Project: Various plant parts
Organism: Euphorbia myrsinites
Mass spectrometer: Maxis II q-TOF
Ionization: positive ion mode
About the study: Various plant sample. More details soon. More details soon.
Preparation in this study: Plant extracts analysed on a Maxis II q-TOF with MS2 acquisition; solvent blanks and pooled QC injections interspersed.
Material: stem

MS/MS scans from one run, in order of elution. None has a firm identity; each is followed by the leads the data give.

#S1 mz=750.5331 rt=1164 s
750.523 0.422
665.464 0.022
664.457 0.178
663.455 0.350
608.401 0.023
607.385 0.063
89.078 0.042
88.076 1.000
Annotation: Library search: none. Formula candidates: C39H76NO12+ (90% of fragment height). Low-mass fragments fit 88.076 C4H10NO+.

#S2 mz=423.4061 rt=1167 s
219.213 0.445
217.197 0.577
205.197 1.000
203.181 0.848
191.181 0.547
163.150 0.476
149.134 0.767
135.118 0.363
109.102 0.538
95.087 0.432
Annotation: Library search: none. No confident formula. Low-mass fragments fit 163.150 C12H19+, 135.118 C10H15+, 109.102 C8H13+, 95.087 C7H11+.

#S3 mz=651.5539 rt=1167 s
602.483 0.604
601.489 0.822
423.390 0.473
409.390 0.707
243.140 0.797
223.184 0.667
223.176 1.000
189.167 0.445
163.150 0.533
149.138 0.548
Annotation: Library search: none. No confident formula. Low-mass fragments fit 149.138 C5H17N4O+.

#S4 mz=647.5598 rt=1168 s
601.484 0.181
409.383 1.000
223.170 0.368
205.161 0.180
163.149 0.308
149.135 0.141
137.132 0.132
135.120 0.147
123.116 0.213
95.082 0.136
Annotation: Ion formula probably C41H75O5+. Some main peaks are unassigned, so the spectrum may be mixed.

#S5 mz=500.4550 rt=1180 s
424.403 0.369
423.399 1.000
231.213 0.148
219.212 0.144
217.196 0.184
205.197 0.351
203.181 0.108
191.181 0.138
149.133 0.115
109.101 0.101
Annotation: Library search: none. No confident formula. Low-mass fragments fit 149.133 C11H17+, 109.101 C8H13+.

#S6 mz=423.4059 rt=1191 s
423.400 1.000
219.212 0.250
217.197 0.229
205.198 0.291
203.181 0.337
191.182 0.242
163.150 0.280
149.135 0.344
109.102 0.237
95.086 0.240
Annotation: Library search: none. No confident formula. Low-mass fragments fit 109.102 C8H13+.

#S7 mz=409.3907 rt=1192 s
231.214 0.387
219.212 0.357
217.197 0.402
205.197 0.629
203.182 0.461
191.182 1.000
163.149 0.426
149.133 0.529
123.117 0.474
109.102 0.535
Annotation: The ion at 205.197 would be the monomer if this is a proton-bound dimer. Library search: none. No confident formula. Low-mass fragments fit 163.149 C12H19+, 149.133 C11H17+, 123.117 C9H15+, 109.102 C8H13+.

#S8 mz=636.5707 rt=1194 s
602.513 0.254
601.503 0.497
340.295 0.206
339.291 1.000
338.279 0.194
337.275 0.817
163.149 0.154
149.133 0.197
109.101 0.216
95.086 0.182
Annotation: Ion formula probably C43H74NO2+. A better scan would help confirm this.
Peaks:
  95.086: C7H11+
  109.101: C8H13+
  149.133: C11H17+
  163.149: C12H19+
